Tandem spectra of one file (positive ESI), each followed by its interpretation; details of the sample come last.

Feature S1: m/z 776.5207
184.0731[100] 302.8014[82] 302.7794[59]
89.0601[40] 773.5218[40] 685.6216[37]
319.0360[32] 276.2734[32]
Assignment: Best ion formula, uncertain: C44H75NO8P+. Some main peaks are unassigned, so the spectrum may be mixed. The spectrum may be mixed. Elutes at 10.1 min. Energy setting: 30.

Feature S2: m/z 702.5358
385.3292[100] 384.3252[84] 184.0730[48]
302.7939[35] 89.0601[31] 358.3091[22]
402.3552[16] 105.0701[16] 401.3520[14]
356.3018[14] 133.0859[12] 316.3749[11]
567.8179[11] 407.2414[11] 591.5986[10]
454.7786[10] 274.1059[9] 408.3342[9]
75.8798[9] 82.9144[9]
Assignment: Formula: undetermined. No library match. The spectrum may be mixed. Elutes at 10.2 min. Energy setting: 30.

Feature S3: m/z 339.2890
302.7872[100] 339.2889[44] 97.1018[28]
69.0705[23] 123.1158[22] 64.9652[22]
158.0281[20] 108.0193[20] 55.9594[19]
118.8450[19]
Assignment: Composition C21H39O3+; not identified further. A better scan would help confirm this. Some main peaks are unassigned, so the spectrum may be mixed. Elutes at 10.1 min. Energy setting: 30.

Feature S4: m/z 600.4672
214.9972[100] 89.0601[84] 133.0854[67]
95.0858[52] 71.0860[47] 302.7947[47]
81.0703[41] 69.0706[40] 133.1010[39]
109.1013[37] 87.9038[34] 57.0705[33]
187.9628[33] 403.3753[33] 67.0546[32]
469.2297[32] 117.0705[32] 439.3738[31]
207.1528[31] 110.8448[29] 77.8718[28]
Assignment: Composition C30H66NO10+; not identified further. Estimated probability 1.00. The spectrum may be mixed. Elutes at 10.1 min. Energy setting: 30.
Fragment ions: m/z 57.0705 C4H9+ | m/z 67.0546 C5H7+ | m/z 69.0706 C5H9+ | m/z 71.0860 C5H11+ | m/z 81.0703 C6H9+ | m/z 89.0601 C4H9O2+ | m/z 95.0858 C7H11+ | m/z 109.1013 C8H13+ | m/z 117.0705 C9H9+ | m/z 133.0854 C6H13O3+ | m/z 133.1010 C10H13+

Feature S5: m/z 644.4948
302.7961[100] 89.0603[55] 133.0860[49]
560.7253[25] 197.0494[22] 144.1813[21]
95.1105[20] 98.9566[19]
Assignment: Formula: undetermined. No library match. Elutes at 10.1 min. Energy setting: 30.

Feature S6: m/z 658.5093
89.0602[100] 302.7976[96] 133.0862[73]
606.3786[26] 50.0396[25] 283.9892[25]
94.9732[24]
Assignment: Best ion formula, uncertain: C33H72NO11+. Some main peaks are unassigned, so the spectrum may be mixed. Elutes at 10.2 min. Energy setting: 30.

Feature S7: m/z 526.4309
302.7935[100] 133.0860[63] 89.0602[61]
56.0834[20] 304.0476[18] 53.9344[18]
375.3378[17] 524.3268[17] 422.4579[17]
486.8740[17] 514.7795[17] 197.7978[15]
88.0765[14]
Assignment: Formula: undetermined. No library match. Elutes at 10.1 min. Energy setting: 30.

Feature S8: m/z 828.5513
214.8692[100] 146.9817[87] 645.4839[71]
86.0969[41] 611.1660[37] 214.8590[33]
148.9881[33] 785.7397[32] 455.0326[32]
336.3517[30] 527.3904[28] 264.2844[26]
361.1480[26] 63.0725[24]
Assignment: Best ion formula, uncertain: C46H80NNaO8P+. A better scan would help confirm this. Elutes at 10.1 min. Energy setting: 30.

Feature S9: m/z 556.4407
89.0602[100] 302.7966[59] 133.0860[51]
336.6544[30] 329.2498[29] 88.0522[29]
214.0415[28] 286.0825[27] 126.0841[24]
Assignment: Likely formula C28H58O9 ([M+NH4]+, ion C28H62NO9+). Elutes at 10.1 min. Energy setting: 30.

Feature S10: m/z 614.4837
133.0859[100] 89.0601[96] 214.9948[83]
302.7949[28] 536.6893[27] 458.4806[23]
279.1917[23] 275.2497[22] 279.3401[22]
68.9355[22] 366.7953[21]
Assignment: Formula: undetermined. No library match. Elutes at 10.2 min. Energy setting: 30.

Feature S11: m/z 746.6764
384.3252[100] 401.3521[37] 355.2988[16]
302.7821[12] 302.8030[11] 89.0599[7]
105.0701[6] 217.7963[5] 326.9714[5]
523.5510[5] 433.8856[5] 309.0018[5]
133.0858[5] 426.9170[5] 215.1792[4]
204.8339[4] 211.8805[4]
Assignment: Formula: undetermined. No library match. Elutes at 10.1 min. Energy setting: 30.

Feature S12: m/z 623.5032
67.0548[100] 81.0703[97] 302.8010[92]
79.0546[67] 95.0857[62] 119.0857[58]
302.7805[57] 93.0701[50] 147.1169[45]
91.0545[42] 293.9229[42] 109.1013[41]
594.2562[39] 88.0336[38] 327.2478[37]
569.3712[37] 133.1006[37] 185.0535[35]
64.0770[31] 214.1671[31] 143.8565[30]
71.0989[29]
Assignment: Best ion formula, uncertain: C41H67O4+. Elutes at 10.1 min. Energy setting: 30.
Fragment ions: m/z 67.0548 C5H7+ | m/z 79.0546 C6H7+ | m/z 81.0703 C6H9+ | m/z 91.0545 C7H7+ | m/z 93.0701 C7H9+ | m/z 95.0857 C7H11+ | m/z 109.1013 C8H13+ | m/z 119.0857 C9H11+ | m/z 133.1006 C10H13+ | m/z 147.1169 C11H15+

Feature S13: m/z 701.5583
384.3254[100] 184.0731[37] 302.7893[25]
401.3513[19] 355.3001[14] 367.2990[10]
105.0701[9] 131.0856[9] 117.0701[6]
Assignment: Tentative formulas, best first: C39H78N2O6P+ 0.56. If right, neutral C39H77N2O6P, [M+H]+. Under C39H78N2O6P+: fragment formulas: 367.2990 C19H44O4P+, 355.3001 C25H39O+, 184.0731 C5H15NO4P+, 131.0856 C10H11+, 117.0701 C9H9+, 105.0701 C8H9+. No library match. The spectrum may be mixed. Elutes at 10.1 min. Energy setting: 30.

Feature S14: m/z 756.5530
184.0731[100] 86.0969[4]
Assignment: Likely formula C42H78NO8P ([M+H]+, ion C42H79NO8P+). Likely class: Glycerophospholipids. Estimated probability 0.93. Elutes at 10.1 min. Energy setting: 30.
Fragment ions: m/z 86.0969 C5H12N+ | m/z 184.0731 C5H15NO4P+

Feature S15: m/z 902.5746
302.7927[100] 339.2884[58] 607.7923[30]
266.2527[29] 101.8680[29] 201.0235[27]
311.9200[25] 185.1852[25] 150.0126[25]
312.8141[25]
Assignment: Best ion formula, uncertain: C47H85NO13P+. Some main peaks are unassigned, so the spectrum may be mixed. Elutes at 10.2 min. Energy setting: 30.

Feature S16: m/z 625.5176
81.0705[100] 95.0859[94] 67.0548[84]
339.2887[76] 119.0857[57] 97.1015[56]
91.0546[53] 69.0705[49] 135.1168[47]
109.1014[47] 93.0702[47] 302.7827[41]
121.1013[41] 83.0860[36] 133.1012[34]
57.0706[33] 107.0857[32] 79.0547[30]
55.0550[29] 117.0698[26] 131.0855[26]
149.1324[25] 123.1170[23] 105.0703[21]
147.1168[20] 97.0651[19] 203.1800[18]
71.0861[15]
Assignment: Likely formula C41H70O5 ([M+H-H2O]+, ion C41H69O4+). Estimated probability 0.90. Elutes at 10.2 min. Energy setting: 30.
Fragment ions: m/z 55.0550 C4H7+ | m/z 57.0706 C4H9+ | m/z 67.0548 C5H7+ | m/z 69.0705 C5H9+ | m/z 71.0861 C5H11+ | m/z 79.0547 C6H7+ | m/z 81.0705 C6H9+ | m/z 83.0860 C6H11+ | m/z 91.0546 C7H7+ | m/z 93.0702 C7H9+ | m/z 95.0859 C7H11+ | m/z 97.0651 C6H9O+ | m/z 97.1015 C7H13+ | m/z 105.0703 C8H9+ | m/z 107.0857 C8H11+ | m/z 109.1014 C8H13+ | m/z 117.0698 C9H9+ | m/z 119.0857 C9H11+ | m/z 121.1013 C9H13+ | m/z 123.1170 C9H15+ | m/z 131.0855 C10H11+ | m/z 133.1012 C10H13+ | m/z 135.1168 C10H15+ | m/z 147.1168 C11H15+ | m/z 149.1324 C11H17+ | m/z 203.1800 C15H23+

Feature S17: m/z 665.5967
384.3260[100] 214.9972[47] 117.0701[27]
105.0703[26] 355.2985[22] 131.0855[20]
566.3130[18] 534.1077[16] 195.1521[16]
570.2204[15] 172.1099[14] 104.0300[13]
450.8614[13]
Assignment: Formula: undetermined. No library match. Elutes at 10.1 min. Energy setting: 30.

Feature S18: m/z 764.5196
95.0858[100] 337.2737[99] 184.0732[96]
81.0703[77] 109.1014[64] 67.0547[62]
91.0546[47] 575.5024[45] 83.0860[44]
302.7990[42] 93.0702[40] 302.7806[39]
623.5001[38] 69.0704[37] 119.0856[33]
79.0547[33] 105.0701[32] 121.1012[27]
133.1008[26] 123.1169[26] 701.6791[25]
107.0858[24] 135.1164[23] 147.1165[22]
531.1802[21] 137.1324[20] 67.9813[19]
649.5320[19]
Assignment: Best ion formula, uncertain: C43H75NO8P+. A better scan would help confirm this. Estimated probability 0.82. Elutes at 10.2 min. Energy setting: 30.
Fragment ions: m/z 67.0547 C5H7+ | m/z 69.0704 C5H9+ | m/z 79.0547 C6H7+ | m/z 81.0703 C6H9+ | m/z 83.0860 C6H11+ | m/z 91.0546 C7H7+ | m/z 93.0702 C7H9+ | m/z 95.0858 C7H11+ | m/z 105.0701 C8H9+ | m/z 107.0858 C8H11+ | m/z 109.1014 C8H13+ | m/z 119.0856 C9H11+ | m/z 121.1012 C9H13+ | m/z 123.1169 C9H15+ | m/z 133.1008 C10H13+ | m/z 135.1164 C10H15+ | m/z 137.1324 C10H17+ | m/z 147.1165 C11H15+ | m/z 184.0732 C5H15NO4P+ | m/z 337.2737 C21H37O3+ | m/z 649.5320 C40H74O4P+

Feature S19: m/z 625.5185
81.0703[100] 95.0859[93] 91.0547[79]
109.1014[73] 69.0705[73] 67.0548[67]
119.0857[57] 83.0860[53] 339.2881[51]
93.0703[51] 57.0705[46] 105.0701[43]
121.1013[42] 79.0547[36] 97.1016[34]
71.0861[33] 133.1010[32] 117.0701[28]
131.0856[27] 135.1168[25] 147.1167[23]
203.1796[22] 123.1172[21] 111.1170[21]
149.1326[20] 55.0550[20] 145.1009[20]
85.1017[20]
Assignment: Composition C41H69O4+; not identified further. Likely class: Glycerolipids. A better scan would help confirm this. Estimated probability 0.97. Elutes at 10.0 min. Energy setting: 30.
Fragment ions: m/z 55.0550 C4H7+ | m/z 57.0705 C4H9+ | m/z 67.0548 C5H7+ | m/z 69.0705 C5H9+ | m/z 71.0861 C5H11+ | m/z 79.0547 C6H7+ | m/z 81.0703 C6H9+ | m/z 83.0860 C6H11+ | m/z 85.1017 C6H13+ | m/z 91.0547 C7H7+ | m/z 93.0703 C7H9+ | m/z 95.0859 C7H11+ | m/z 97.1016 C7H13+ | m/z 105.0701 C8H9+ | m/z 109.1014 C8H13+ | m/z 111.1170 C8H15+ | m/z 117.0701 C9H9+ | m/z 119.0857 C9H11+ | m/z 121.1013 C9H13+ | m/z 123.1172 C9H15+ | m/z 131.0856 C10H11+ | m/z 133.1010 C10H13+ | m/z 135.1168 C10H15+ | m/z 145.1009 C11H13+ | m/z 147.1167 C11H15+ | m/z 149.1326 C11H17+ | m/z 203.1796 C15H23+

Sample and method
Acquired on: Thermo Q Exactive HF-X Orbitrap
Study design: Hep3B liver cells expressing wild type or I148M mutant PNPLA3 were grown with or without oleic acid to study effects on the cellular lipidome. The design crosses genotype with oleic acid supplementation, with three biological replicates and technical injections each.
Preparation in this study: Cells treated 24 h, MTBE/methanol lipid extraction with SPLASH LIPIDOMIX internal standard; reversed phase C30 LC, Q Exactive HF-X, polarity switching, MS 200-1400 m/z.
Run type: pooled QC
Method: data-dependent MS2, positive mode
Run details: material: Hep3B Cells; chromatography: Reversed phase; Thermo Accucore C30 (150 x 2.1mm,2.6um)
Study: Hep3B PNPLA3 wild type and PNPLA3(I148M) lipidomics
